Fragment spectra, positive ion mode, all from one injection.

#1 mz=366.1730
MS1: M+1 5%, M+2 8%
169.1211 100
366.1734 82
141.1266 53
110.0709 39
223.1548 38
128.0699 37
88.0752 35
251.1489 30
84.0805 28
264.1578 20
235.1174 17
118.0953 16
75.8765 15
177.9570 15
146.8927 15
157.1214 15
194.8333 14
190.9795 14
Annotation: Tentative formulas, best first: C19H28NO4S+ (score 0.51, explains 78%). The first would be C19H27NO4S as [M+H]+. Assuming C19H28NO4S+: fragments: 264.1578 C15H22NO3+, 169.1211 C10H17O2+, 157.1214 C9H17O2+, 141.1266 C9H17O+, 128.0699 C6H10NO2+, 88.0752 C4H10NO+, 84.0805 C5H10N+. Elutes at 0.9 min. Collision energy 27.

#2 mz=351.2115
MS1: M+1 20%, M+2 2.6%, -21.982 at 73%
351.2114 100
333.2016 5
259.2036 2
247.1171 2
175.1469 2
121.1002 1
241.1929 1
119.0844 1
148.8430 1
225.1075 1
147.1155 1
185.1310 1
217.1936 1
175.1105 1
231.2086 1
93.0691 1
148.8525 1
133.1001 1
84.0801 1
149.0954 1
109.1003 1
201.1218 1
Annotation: By mass alone: 133.1001 C10H13+, 121.1002 C9H13+, 109.1003 C8H13+, 93.0691 C7H9+, 84.0801 C5H10N+. Elutes at 0.9 min. Collision energy 27.

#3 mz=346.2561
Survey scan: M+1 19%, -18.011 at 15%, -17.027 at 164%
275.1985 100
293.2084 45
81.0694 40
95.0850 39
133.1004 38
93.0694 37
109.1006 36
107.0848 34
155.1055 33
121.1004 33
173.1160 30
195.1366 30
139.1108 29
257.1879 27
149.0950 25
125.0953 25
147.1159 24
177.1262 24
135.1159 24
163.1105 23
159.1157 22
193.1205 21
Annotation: A weak lead: FA 18:2;O3, C18H32O5, [M+NH4]+. Elutes at 0.9 min. Collision energy 27.
Peak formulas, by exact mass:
- 81.0694 = C6H9+
- 93.0694 = C7H9+
- 95.0850 = C7H11+
- 107.0848 = C8H11+
- 109.1006 = C8H13+
- 121.1004 = C9H13+
- 125.0953 = C8H13O+
- 133.1004 = C10H13+
- 135.1159 = C10H15+
- 139.1108 = C9H15O+
- 147.1159 = C11H15+
- 149.0950 = C10H13O+
- 155.1055 = C9H15O2+
- 159.1157 = C12H15+
- 163.1105 = C11H15O+
- 173.1160 = C9H17O3+
- 177.1262 = C12H17O+
- 257.1879 = C18H25O+ loss of H11NO4
- 275.1985 = C18H27O2+ loss of H9NO3
- 293.2084 = C18H29O3+ loss of 2 H2O + NH3

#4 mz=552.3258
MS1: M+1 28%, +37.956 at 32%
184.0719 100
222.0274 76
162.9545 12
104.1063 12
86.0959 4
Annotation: A weak lead: LPC 18:2;O2, C26H50NO9P, [M+H]+. A better scan would help confirm this. Elutes at 0.8 min. Collision energy 27.
Peak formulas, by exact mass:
- 86.0959 = C5H12N+
- 104.1063 = C5H14NO+
- 184.0719 = C5H15NO4P+

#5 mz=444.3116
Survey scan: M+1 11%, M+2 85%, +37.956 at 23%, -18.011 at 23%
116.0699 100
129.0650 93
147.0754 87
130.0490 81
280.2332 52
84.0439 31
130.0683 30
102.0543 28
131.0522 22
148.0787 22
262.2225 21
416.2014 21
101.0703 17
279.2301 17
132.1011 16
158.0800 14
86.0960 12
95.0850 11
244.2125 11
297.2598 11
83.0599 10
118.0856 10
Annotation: Tentative composition C27H42NO4+. The call may need more than this one scan. Elutes at 0.9 min. Collision energy 27.

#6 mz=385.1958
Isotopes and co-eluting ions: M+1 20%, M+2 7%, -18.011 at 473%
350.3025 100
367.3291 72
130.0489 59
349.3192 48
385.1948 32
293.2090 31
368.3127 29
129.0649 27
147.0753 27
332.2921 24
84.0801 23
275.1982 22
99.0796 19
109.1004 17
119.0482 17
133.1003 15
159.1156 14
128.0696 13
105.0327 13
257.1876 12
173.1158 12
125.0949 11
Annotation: By mass alone: 159.1156 C12H15+, 133.1003 C10H13+, 130.0489 C5H8NO3+, 109.1004 C8H13+, 84.0801 C5H10N+. Often a marker: 84.0801 (lysine or pipecolate immonium); isomers are possible. Elutes at 0.9 min. Collision energy 27.

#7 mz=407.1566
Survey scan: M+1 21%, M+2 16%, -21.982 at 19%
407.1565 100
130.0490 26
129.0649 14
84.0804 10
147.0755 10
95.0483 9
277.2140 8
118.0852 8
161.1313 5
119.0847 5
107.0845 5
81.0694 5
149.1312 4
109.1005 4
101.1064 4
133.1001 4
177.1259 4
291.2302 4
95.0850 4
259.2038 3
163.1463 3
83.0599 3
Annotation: Tentative formulas, best first: C18H23N4O7+ (score 0.12, explains 87%). By mass alone: 161.1313 C12H17+, 133.1001 C10H13+, 130.0490 C5H8NO3+, 119.0847 C9H11+, 118.0852 C5H12NO2+, 109.1005 C8H13+, 101.1064 C5H13N2+, 95.0850 C7H11+, 84.0804 C5H10N+, 83.0599 C4H7N2+, 81.0694 C6H9+. Often a marker: 84.0804 (lysine or pipecolate immonium); isomers are possible. Elutes at 0.9 min. Collision energy 27.

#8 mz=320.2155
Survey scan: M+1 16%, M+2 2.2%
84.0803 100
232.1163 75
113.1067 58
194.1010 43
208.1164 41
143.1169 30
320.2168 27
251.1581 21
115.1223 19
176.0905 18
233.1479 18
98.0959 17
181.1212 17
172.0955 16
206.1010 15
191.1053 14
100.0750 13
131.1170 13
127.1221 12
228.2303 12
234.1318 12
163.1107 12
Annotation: Tentative composition C14H30N3O5+. Elutes at 0.9 min. Collision energy 27.
Peak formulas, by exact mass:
- 84.0803 = C5H10N+
- 98.0959 = C6H12N+
- 100.0750 = C5H10NO+
- 113.1067 = C6H13N2+
- 115.1223 = C6H15N2+
- 127.1221 = C7H15N2+
- 131.1170 = C6H15N2O+
- 143.1169 = C7H15N2O+
- 163.1107 = C11H15O+
- 172.0955 = C8H14NO3+
- 176.0905 = C7H14NO4+
- 181.1212 = C11H17O2+
- 191.1053 = C12H15O2+
- 194.1010 = C7H16NO5+
- 206.1010 = C8H16NO5+
- 208.1164 = C8H18NO5+
- 232.1163 = C10H18NO5+ loss of C4H12N2
- 233.1479 = C10H21N2O4+ loss of C4H9NO
- 234.1318 = C10H20NO5+ loss of C4H10N2
- 251.1581 = C10H23N2O5+ loss of C4H7N
- 320.2168 = precursor

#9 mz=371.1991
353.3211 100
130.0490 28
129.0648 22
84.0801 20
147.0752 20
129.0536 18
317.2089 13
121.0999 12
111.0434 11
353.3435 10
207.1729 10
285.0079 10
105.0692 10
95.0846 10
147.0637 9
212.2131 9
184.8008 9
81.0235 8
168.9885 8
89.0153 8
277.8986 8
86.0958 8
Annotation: By mass alone: 130.0490 C5H8NO3+, 105.0692 C8H9+, 86.0958 C5H12N+, 84.0801 C5H10N+. Often a marker: 84.0801 (lysine or pipecolate immonium); isomers are possible. The spectrum may be mixed. Elutes at 0.9 min. Collision energy 27.

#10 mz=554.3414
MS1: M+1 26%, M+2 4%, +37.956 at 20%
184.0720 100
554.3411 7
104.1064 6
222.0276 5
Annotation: C26H53NO9P+; most likely C26H52NO9P as [M+H]+. No structure assigned. Elutes at 0.9 min. Collision energy 27.
Peak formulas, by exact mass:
- 104.1064 = C5H14NO+
- 184.0720 = C5H15NO4P+
- 554.3411 = precursor
Ranked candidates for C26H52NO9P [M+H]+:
- CC(=O)OC(COCCCCCCCCCCCCCCCC(=O)O)COP(=O)([O-])OCC[N+](C)(C)C 0.09
- not listed 0.91

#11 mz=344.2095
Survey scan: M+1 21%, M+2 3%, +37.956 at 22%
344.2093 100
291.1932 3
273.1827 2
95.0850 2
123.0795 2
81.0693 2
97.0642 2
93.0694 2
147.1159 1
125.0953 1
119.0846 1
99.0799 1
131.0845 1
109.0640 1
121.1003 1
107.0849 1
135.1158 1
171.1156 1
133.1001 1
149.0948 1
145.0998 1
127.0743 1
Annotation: By mass alone: 171.1156 C13H15+, 147.1159 C11H15+, 135.1158 C10H15+, 133.1001 C10H13+, 131.0845 C10H11+, 121.1003 C9H13+, 119.0846 C9H11+, 107.0849 C8H11+, 95.0850 C7H11+, 93.0694 C7H9+, 81.0693 C6H9+. Elutes at 0.8 min. Collision energy 27.

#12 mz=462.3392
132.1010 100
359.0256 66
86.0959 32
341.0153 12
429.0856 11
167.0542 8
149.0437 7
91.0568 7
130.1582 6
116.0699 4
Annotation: Reads as siloxane background ion. The spectrum may be mixed. Elutes at 0.9 min. Collision energy 27.

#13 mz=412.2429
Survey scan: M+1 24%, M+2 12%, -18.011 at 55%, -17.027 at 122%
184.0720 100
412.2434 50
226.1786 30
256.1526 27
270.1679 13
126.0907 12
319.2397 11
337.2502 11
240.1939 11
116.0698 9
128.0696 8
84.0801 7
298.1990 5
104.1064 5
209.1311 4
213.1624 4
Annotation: Composition C18H39NO7P+; not identified further. Likely class: Glycerophospholipids. A better scan would help confirm this. Elutes at 0.9 min. Collision energy 27.
Peak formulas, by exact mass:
- 84.0801 = C5H10N+
- 104.1064 = C5H14NO+
- 116.0698 = C5H10NO2+
- 126.0907 = C7H12NO+
- 128.0696 = C6H10NO2+
- 184.0720 = C5H15NO4P+
- 209.1311 = C16H17+
- 213.1624 = C16H21+
- 226.1786 = C13H24NO2+
- 240.1939 = C14H26NO2+
- 298.1990 = C16H28NO4+
- 319.2397 = C17H36O3P+ loss of CH3NO4
- 337.2502 = C17H38O4P+ loss of CHNO3
- 412.2434 = precursor

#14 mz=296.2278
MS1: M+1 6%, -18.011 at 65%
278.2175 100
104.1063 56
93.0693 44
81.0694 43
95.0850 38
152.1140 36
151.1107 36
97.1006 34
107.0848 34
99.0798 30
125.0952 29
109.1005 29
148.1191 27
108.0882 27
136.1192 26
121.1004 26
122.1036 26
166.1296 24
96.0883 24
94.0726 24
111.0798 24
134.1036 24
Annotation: Composition C18H31O3+; not identified further. The selected precursor is its M+1 isotope peak. Elutes at 0.8 min. Collision energy 27.

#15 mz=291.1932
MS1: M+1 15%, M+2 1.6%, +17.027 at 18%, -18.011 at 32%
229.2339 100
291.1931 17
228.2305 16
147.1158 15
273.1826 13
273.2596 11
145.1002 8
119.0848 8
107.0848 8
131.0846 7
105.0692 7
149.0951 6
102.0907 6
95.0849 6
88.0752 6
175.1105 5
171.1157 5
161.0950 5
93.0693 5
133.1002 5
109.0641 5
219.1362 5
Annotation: Tentative composition C18H27O3+. Elutes at 0.9 min. Collision energy 27.

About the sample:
Organism: Helicoverpa armigera
MS platform: Thermo Fusion Tribrid Orbitrap
Method: positive mode
Medium: artificial diet
Treatment: artificial diet (control)
Material: whole larvae
Time: late response (48 h)
This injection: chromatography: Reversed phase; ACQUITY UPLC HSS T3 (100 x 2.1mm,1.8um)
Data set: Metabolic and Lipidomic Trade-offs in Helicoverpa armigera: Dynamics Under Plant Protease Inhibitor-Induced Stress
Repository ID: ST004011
